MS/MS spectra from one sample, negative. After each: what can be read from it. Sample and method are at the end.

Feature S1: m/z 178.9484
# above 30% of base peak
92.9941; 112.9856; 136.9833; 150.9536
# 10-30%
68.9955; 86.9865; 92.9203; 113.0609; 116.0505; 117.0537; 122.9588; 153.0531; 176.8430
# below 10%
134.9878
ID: Reads as inorganic or metal-containing ion. Estimated probability 0.80. The spectrum may be mixed. Retention time: 5.2 min. CE 40.

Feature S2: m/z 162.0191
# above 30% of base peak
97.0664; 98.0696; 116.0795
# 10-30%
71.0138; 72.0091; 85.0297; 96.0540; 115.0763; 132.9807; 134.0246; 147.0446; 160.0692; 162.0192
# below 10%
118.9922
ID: Mass differences fit CO to 134.0246. No formula scored well. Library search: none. Retention time: 5.2 min. CE 40.

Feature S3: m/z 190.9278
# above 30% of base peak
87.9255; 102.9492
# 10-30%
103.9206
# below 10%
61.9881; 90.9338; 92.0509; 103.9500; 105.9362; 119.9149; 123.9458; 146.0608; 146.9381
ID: Reads as inorganic or metal-containing ion. Estimated probability 0.80. Retention time: 5.1 min. CE 40.

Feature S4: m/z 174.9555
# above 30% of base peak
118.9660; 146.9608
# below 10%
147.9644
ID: Likely calcium adduct ion: CaC3H3O6-. Estimated probability 0.89. Retention time: 5.0 min. CE 40.

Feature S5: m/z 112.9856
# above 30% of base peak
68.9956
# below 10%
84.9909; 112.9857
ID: Likely formula C2HF3O2 ([M-H]-, ion C2F3O2-). Estimated probability 0.88. Retention time: 5.2 min. CE 40.
Candidates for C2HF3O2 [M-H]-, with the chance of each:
Trifluoroacetic acid, O=C(O)C(F)(F)F 0.55
something else 0.45
Peak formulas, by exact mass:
68.9956 = CF3-
84.9909 = CF3O-
112.9857 = precursor

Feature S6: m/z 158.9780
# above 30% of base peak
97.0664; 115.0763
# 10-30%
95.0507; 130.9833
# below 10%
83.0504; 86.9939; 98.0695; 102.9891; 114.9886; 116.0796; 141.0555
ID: Likely magnesium adduct ion: MgC3H3O6-. A better scan would help confirm this. Estimated probability 0.84. The spectrum may be mixed. Retention time: 5.2 min. CE 40.

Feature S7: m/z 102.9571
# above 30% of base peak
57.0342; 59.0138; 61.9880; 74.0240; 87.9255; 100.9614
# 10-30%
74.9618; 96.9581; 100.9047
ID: No formula scored well. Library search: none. The spectrum may be mixed. Retention time: 5.2 min. CE 40.

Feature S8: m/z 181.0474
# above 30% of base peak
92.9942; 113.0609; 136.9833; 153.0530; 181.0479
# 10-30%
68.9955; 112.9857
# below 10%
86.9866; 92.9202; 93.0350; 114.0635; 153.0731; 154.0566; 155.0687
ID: Mass differences fit CO to 153.0530, C5H8 to 112.9857. No formula scored well. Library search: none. The spectrum may be mixed. Retention time: 5.2 min. CE 40.

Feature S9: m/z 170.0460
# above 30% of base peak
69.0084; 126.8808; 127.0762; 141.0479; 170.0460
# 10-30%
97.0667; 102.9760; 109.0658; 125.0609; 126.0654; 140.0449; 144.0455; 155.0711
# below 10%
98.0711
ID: No formula scored well. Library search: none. Retention time: 5.2 min. CE 40.

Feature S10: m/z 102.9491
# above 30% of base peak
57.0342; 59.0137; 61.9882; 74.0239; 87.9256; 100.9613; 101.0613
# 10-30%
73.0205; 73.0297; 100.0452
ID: No formula scored well. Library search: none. The spectrum may be mixed. Retention time: 5.1 min. CE 40.

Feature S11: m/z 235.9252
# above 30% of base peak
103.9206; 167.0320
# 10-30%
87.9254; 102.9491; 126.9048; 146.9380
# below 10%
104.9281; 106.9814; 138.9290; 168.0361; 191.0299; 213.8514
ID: Reads as inorganic or metal-containing ion. A better scan would help confirm this. Estimated probability 0.78. Retention time: 5.0 min. CE 40.

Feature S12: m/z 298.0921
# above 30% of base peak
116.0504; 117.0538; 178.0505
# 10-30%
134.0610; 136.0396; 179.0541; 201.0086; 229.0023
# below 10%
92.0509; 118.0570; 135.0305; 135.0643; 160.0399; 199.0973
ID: Mass differences fit C6H10O5 to 136.0396. No formula scored well. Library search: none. Retention time: 5.1 min. CE 40.

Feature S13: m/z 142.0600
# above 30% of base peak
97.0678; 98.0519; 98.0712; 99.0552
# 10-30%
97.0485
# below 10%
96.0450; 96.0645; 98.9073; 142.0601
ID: Mass differences fit HNCO to 99.0552, CO2 to 98.0712. No formula scored well. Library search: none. Retention time: 5.1 min. CE 40.

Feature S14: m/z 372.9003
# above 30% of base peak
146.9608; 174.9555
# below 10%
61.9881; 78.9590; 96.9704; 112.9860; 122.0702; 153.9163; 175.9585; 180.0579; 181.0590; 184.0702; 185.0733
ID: Reads as inorganic or metal-containing ion. Estimated probability 0.80. Retention time: 5.1 min. CE 40.

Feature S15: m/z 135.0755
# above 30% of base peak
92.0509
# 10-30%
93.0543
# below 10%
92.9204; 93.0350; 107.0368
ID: Tentative composition C7H8N3-. What was isolated is the M+1 isotope of that ion. Estimated probability 0.66. The spectrum may be mixed. Retention time: 5.0 min. CE 40.

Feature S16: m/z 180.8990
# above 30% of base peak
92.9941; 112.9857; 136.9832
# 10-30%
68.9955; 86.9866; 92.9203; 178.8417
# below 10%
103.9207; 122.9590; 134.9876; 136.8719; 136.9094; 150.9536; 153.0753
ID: Reads as inorganic or metal-containing ion. Estimated probability 0.80. The spectrum may be mixed. Retention time: 5.1 min. CE 40.

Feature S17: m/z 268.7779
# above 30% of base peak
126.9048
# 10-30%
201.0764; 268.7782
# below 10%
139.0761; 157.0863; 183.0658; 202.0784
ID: Reads as inorganic or metal-containing ion. Estimated probability 0.80. Retention time: 5.2 min. CE 40.

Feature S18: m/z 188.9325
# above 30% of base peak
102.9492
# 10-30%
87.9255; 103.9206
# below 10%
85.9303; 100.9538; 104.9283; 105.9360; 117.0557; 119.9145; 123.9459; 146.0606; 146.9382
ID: Reads as inorganic or metal-containing ion. Estimated probability 0.80. The spectrum may be mixed. Retention time: 5.1 min. CE 40.

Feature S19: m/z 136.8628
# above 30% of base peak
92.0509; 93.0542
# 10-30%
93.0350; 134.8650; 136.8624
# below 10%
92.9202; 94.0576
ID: Reads as inorganic or metal-containing ion. A better scan would help confirm this. Estimated probability 0.78. The spectrum may be mixed. Retention time: 5.0 min. CE 40.

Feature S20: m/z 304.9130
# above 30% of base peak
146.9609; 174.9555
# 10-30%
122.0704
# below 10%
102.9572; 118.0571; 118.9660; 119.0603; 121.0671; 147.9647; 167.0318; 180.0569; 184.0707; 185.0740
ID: Reads as inorganic or metal-containing ion. Estimated probability 0.80. Retention time: 5.1 min. CE 40.

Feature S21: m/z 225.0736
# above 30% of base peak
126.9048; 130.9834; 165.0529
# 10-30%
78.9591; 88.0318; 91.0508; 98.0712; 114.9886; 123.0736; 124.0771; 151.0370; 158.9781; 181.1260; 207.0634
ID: Mass differences fit H2O to 207.0634, C2H4O2 to 165.0529. No formula scored well. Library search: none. Retention time: 5.1 min. CE 40.

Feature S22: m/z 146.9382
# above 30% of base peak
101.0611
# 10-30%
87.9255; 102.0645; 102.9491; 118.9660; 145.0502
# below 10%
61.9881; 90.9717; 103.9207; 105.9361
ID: Reads as inorganic or metal-containing ion. A better scan would help confirm this. Estimated probability 0.78. Retention time: 5.1 min. CE 40.

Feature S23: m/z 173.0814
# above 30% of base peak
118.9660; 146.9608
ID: Tentative composition C8H13O4-. Much of the strong signal is not assigned to this ion. The spectrum may be mixed. Retention time: 5.0 min. CE 40.

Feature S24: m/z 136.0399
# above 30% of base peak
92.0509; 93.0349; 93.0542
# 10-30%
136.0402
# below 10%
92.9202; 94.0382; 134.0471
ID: Mass differences fit HNCO to 93.0349, CO2 to 92.0509. No formula scored well. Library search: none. Retention time: 5.2 min. CE 40.

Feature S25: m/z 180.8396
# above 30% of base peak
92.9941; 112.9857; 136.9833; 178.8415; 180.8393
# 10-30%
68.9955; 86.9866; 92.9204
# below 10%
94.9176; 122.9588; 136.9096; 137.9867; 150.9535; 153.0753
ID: Reads as inorganic or metal-containing ion. Estimated probability 0.80. The spectrum may be mixed. Retention time: 5.1 min. CE 40.

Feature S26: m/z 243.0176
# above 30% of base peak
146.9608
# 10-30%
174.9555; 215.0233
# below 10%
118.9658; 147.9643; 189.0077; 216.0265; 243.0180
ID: Reads as inorganic or metal-containing ion. Estimated probability 0.80. The spectrum may be mixed. Retention time: 5.2 min. CE 40.

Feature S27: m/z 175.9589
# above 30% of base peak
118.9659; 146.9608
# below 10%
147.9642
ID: Reads as inorganic or metal-containing ion. Estimated probability 0.80. Retention time: 5.1 min. CE 40.

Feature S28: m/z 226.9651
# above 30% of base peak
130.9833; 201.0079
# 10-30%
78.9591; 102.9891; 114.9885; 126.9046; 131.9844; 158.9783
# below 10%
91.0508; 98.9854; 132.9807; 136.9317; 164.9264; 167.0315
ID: Reads as inorganic or metal-containing ion. Estimated probability 0.80. The spectrum may be mixed. Retention time: 5.1 min. CE 40.

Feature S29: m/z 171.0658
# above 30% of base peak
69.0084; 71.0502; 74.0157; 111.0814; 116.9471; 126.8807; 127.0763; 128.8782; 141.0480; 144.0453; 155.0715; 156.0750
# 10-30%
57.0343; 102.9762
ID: Tentative composition C8H11O4-. The call may need more than this one scan. Much of the strong signal is not assigned to this ion. Retention time: 5.2 min. CE 40.

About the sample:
Species: Caenorhabditis elegans
This injection: fraction: 4.5-5 min; treatment: heat shock; method: negative mode; fractionation: fraction 4.5-5 min
Title: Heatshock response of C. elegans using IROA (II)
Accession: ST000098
